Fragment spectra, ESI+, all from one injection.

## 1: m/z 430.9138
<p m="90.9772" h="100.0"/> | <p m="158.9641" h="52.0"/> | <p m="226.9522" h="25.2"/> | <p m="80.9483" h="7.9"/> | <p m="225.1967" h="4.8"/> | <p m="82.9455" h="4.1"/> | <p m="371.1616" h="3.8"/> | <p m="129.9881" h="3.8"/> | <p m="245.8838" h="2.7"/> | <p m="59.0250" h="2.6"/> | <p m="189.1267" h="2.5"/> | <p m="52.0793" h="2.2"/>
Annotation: Likely salt cluster ion: C6H6O12Na7+. (p = 0.84). Observed at 12.0 min.

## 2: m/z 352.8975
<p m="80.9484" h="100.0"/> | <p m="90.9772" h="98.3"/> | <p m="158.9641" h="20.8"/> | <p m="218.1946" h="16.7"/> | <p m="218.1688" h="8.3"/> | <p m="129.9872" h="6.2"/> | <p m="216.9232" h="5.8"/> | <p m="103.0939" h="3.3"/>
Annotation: Likely inorganic or metal-containing ion. (p = 0.80). Observed at 11.9 min.

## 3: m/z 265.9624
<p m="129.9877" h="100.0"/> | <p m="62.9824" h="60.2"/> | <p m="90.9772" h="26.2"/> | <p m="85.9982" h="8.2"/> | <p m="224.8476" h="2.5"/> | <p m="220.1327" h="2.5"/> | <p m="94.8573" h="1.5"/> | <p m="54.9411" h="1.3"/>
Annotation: Likely inorganic or metal-containing ion. (p = 0.80). Observed at 12.0 min.

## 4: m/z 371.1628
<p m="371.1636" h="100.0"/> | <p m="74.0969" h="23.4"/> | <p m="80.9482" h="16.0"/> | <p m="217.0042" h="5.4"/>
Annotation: Likely siloxane background ion. A better scan would help confirm this. (p = 0.93). Observed at 12.1 min.

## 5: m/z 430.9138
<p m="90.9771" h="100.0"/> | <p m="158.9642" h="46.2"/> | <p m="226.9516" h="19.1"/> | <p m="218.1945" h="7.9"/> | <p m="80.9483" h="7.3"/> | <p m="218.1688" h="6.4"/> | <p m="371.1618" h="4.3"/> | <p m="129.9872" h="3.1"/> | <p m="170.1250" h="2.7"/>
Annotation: Likely salt cluster ion: C6H6O12Na7+. (p = 0.84). Observed at 12.1 min.

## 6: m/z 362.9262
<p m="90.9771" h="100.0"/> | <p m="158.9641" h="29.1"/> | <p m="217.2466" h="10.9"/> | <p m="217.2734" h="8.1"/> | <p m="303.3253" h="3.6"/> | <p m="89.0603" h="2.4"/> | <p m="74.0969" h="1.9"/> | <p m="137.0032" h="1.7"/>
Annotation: Likely salt cluster ion: C5H5O10Na6+. (p = 0.94). Observed at 12.1 min.

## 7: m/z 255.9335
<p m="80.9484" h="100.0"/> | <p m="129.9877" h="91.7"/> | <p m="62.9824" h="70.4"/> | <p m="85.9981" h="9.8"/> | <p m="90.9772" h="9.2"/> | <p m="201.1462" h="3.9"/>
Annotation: Likely inorganic or metal-containing ion. (p = 0.80). Observed at 12.0 min.

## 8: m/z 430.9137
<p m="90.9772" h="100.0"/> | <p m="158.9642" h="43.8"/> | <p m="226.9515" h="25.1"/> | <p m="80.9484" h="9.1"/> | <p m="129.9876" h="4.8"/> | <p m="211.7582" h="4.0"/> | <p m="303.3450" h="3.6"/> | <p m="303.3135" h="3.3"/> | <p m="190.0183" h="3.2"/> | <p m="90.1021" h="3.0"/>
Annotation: Likely salt cluster ion: C6H6O12Na7+. (p = 0.84). Observed at 12.0 min.

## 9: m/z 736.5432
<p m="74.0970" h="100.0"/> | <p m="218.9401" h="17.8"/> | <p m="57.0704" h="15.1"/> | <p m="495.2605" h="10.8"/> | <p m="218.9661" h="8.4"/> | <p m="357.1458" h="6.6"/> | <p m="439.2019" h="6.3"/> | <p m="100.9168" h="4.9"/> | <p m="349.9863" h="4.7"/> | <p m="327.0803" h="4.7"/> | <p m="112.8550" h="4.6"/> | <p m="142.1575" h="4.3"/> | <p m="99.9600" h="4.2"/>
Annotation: By mass alone: 74.0970 C4H12N+, 57.0704 C4H9+. Observed at 12.1 min.

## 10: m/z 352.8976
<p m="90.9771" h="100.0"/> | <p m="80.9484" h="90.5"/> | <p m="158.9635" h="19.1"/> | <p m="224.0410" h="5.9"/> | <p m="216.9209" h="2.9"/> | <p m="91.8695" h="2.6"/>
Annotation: Likely inorganic or metal-containing ion. (p = 0.80). Observed at 12.1 min.

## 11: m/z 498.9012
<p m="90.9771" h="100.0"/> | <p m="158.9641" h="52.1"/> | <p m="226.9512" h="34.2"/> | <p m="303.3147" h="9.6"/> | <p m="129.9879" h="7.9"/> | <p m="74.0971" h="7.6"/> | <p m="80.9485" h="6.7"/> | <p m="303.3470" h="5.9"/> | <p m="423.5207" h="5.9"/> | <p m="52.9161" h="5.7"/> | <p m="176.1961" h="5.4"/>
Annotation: Likely salt cluster ion: C7H3O10F6Na6+. (p = 0.96). Observed at 12.1 min.

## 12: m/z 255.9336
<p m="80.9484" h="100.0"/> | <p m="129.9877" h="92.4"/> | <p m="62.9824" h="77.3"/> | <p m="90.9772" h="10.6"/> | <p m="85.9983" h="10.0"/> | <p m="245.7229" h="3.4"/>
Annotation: Likely inorganic or metal-containing ion. (p = 0.80). Observed at 12.1 min.

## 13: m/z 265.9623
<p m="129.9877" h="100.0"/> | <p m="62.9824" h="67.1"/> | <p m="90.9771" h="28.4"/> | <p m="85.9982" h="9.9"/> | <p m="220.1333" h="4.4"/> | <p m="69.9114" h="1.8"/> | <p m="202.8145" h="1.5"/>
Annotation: Likely inorganic or metal-containing ion. (p = 0.80). Observed at 12.1 min.

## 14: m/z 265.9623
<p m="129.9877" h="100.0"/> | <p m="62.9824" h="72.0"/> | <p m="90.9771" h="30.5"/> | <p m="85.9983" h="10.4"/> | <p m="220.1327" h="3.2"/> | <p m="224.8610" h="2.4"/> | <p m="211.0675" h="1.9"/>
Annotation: Likely inorganic or metal-containing ion. (p = 0.80). Observed at 11.9 min.

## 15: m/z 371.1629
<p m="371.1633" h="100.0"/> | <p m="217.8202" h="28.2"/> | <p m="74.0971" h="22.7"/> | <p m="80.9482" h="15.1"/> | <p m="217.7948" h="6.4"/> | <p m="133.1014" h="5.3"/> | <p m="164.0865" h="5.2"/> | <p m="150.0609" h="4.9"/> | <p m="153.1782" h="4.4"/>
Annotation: Likely siloxane background ion. A better scan would help confirm this. (p = 0.93). Observed at 12.0 min.

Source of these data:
Source given for the study: environmental samples
Instrument: Q Exactive
Study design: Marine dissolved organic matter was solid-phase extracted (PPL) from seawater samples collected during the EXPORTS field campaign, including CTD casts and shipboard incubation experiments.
Setting: shipboard incubation experiment
Method: LC-MS/MS positive mode, Q Exactive
Material: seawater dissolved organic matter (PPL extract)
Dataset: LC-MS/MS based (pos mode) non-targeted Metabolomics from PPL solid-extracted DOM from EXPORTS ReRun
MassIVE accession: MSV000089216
